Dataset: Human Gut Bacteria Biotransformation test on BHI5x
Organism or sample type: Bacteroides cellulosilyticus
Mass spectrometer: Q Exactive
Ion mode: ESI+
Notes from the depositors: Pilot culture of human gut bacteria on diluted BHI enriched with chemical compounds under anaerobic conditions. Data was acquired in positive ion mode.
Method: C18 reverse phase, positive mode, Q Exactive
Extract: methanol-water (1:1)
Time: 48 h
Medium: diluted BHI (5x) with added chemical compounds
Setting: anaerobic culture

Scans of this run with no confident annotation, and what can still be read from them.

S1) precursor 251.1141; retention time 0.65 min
82.053	46
83.061	21
86.097	220	C5H12N+ (loss of C6H3N3O3)
95.061	27
110.071	999	C5H8N3+ (loss of C6H7NO3)
138.066	52	C6H8N3O+ (loss of C5H7NO2)
166.061	340	C7H8N3O2+ (loss of C4H7NO)
178.134	385
190.134	28
206.129	43
223.156	292
233.140	23
234.124	151
-> C11H15N4O3+; most likely C11H14N4O3 as [M+H]+. No structure assigned. Likely class: Carboxylic acids and derivatives.

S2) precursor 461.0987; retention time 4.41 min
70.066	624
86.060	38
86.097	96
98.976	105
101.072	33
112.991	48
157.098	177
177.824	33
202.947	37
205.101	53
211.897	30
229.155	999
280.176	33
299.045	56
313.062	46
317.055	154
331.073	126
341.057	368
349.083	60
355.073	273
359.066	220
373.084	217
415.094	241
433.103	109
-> Losses from the precursor: CO to 433.103, CH2O2 to 415.094. Tentative formulas, best first: C19H22N2NaO8S+, score 0.13.

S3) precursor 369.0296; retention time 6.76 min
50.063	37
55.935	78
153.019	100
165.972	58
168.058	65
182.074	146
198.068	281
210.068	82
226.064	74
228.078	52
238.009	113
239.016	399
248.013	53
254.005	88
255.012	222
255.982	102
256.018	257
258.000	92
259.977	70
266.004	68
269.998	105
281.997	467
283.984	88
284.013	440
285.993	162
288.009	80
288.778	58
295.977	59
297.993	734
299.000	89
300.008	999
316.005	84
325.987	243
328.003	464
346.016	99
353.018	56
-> Tentative formulas, best first: C10H10N4NaO10+, score 0.23.

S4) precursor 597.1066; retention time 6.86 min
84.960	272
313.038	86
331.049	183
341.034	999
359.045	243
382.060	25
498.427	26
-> Tentative formulas, best first: C23H26NaO17+, score 0.39.

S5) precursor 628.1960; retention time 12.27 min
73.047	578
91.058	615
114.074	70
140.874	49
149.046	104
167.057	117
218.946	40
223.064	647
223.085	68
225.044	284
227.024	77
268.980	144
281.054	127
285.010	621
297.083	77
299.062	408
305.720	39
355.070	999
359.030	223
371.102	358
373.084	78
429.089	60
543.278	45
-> No confident match or formula.

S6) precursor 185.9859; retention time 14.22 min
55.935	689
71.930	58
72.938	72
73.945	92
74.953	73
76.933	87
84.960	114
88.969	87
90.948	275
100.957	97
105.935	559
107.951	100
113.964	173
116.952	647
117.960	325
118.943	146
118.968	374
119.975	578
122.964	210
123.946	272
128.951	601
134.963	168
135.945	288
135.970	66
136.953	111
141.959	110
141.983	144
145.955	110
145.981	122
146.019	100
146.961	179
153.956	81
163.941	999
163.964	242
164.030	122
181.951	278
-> Reads as inorganic or metal-containing ion.
